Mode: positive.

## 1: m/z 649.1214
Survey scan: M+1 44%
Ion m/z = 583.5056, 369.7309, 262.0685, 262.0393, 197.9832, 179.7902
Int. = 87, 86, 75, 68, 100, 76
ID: Reads as inorganic or metal-containing ion. Confidence 0.65. Eluted at 2.2 min.

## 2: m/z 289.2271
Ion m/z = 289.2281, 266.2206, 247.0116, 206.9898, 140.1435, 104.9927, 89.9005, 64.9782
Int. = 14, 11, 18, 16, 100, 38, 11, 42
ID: [M+H]+ of C18H28N2O; best candidate, uncertain: Bupivacaine, CCCCN1CCCCC1C(=O)Nc1c(C)cccc1C. Much of the strong signal is not assigned to this ion. The spectrum may be mixed. Eluted at 0.8 min.

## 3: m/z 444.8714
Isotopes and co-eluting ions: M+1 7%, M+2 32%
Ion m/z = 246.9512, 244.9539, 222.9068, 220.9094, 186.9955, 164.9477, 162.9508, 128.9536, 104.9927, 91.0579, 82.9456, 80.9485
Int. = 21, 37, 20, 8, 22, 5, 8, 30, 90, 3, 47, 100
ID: Reads as inorganic or metal-containing ion. Confidence 0.80. Eluted at 0.3 min.

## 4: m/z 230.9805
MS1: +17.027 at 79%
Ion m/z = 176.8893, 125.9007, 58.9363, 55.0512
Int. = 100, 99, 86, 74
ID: Reads as inorganic or metal-containing ion. Confidence 0.65. Eluted at 0.8 min.

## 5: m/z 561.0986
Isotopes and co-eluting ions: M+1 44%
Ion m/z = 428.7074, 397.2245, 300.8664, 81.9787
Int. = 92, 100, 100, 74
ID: Reads as inorganic or metal-containing ion. Confidence 0.65. Eluted at 1.6 min.

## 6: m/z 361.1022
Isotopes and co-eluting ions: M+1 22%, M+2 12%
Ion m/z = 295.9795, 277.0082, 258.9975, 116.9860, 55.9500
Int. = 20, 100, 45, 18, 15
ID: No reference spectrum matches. No formula scored well. Eluted at 3.0 min.

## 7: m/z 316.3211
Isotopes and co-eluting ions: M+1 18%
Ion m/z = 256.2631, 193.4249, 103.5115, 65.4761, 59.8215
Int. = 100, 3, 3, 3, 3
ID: The ion is C19H42NO2+. Confidence 1.00. Eluted at 3.9 min.
Annotated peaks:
- 256.2631 = C16H34NO+
Ranked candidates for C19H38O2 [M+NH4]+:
- FA 19:0, CCCCCCCCCCCCCCCCCCC(=O)O 0.11
- something else 0.89

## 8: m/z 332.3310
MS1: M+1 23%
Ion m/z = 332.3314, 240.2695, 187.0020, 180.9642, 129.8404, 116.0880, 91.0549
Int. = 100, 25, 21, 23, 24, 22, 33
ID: Tentatively Benzyl-dimethyl-tetradecylammonium, CCCCCCCCCCCCCC[N+](C)(C)Cc1ccccc1 or a related isomer (C23H42N, [M]+). Eluted at 1.7 min.

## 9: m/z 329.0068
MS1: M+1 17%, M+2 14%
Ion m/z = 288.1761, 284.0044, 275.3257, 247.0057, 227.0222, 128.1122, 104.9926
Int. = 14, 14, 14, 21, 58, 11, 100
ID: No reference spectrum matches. Candidate ion formulas, none certain: C12H10FN2O4S2+ 0.09. Eluted at 1.4 min.

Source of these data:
Organism: Homo sapiens
Instrument: Thermo Scientific Q Exactive Orbitrap
Sample: method: lipidomics positive mode; material: cerebrospinal fluid; treatment: intracerebroventricular transplantation of allogeneic neural stem cells; clinical group: secondary progressive multiple sclerosis; time: run-in end (before transplantation); time group: REND
Study: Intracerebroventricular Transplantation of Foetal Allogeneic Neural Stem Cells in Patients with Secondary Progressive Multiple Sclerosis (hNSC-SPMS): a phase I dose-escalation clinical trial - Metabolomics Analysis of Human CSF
